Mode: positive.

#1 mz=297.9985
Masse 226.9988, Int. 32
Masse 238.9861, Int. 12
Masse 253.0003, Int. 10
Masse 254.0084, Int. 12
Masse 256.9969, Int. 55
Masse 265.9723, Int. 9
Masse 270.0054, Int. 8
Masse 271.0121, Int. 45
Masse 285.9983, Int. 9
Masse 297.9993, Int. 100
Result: Mass differences fit CH4O to 265.9723, CO2 to 254.0084. It comes off at 0.6 min.

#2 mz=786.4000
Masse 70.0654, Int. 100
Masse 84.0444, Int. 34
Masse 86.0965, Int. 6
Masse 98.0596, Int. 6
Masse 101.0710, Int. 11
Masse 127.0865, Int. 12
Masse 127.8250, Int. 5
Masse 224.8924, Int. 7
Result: Low-mass fragments fit 127.0865 C6H11N2O+, 101.0710 C4H9N2O+, 86.0965 C5H12N+, 84.0444 C4H6NO+, 70.0654 C4H8N+. Possible markers: 84.0444 (glutamate or glutamine fragment), 70.0654 (proline immonium). It comes off at 3.2 min.

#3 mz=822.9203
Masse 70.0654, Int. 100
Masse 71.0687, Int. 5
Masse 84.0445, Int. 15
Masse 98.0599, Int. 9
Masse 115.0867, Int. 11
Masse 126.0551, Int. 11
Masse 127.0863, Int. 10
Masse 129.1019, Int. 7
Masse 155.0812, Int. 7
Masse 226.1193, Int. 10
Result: Low-mass fragments fit 155.0812 C7H11N2O2+, 129.1019 C6H13N2O+, 127.0863 C6H11N2O+, 126.0551 C6H8NO2+, 115.0867 C5H11N2O+, 98.0599 C5H8NO+, 84.0445 C4H6NO+, 70.0654 C4H8N+. Possible markers: 70.0654 (proline immonium). It comes off at 2.5 min.

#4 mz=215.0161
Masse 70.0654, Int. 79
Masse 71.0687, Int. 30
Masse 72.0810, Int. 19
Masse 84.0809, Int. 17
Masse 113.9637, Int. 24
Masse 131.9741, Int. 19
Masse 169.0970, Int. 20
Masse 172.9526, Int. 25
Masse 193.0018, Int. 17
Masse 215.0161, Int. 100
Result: Not annotated. It comes off at 0.3 min.

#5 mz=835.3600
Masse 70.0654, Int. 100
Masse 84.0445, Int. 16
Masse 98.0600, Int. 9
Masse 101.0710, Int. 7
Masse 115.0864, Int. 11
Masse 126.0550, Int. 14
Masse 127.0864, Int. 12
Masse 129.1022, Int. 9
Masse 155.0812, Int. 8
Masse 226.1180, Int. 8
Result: Low-mass fragments fit 155.0812 C7H11N2O2+, 129.1022 C6H13N2O+, 127.0864 C6H11N2O+, 126.0550 C6H8NO2+, 115.0864 C5H11N2O+, 101.0710 C4H9N2O+, 98.0600 C5H8NO+, 84.0445 C4H6NO+, 70.0654 C4H8N+. Possible markers: 84.0445 (glutamate or glutamine fragment), 70.0654 (proline immonium). It comes off at 2.5 min.

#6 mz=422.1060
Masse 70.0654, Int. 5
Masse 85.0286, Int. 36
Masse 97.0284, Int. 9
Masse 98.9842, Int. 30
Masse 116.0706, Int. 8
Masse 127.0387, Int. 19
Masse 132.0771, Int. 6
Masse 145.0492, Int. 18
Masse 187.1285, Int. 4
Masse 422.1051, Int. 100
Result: Tentative formulas, best first: C12H25NO13P+ (score 0.70, explains 80%). If C12H25NO13P+: fragment formulas: 145.0492 C6H9O4+, 127.0387 C6H7O3+, 116.0706 C5H10NO2+, 98.9842 H4O4P+, 97.0284 C5H5O2+, 85.0286 C4H5O2+, 70.0654 C4H8N+. It comes off at 0.3 min.

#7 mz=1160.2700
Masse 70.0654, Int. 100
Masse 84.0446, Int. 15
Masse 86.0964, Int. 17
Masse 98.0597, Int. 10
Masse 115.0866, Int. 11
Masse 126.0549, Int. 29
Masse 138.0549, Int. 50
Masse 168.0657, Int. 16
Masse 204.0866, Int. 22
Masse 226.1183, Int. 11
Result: Low-mass fragments fit 168.0657 C8H10NO3+, 138.0549 C7H8NO2+, 126.0549 C6H8NO2+, 115.0866 C5H11N2O+, 98.0597 C5H8NO+, 86.0964 C5H12N+, 84.0446 C4H6NO+, 70.0654 C4H8N+. Possible markers: 86.0964 (leucine or isoleucine immonium), 84.0446 (glutamate or glutamine fragment), 70.0654 (proline immonium). It comes off at 2.6 min.

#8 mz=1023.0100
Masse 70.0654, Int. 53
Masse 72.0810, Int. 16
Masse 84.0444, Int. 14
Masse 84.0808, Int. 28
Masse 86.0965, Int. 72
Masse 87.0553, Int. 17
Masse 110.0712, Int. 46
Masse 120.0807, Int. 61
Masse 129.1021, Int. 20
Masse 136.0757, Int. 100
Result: Low-mass fragments fit 136.0757 C8H10NO+, 129.1021 C6H13N2O+, 120.0807 C8H10N+, 110.0712 C5H8N3+, 87.0553 C3H7N2O+, 86.0965 C5H12N+, 84.0808 C5H10N+, 84.0444 C4H6NO+, 72.0810 C4H10N+, 70.0654 C4H8N+. Possible markers: 136.0757 (tyrosine immonium), 120.0807 (phenylalanine immonium), 110.0712 (histidine immonium). It comes off at 4.1 min.

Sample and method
Source: Homo sapiens
Mass spectrometer: Q Exactive
Study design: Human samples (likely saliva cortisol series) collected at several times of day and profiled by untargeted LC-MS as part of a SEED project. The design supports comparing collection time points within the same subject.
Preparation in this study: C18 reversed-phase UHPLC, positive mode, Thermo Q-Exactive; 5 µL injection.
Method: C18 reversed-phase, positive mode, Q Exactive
Time: 19:00
Title: SEED - - part 1 Jan 2018
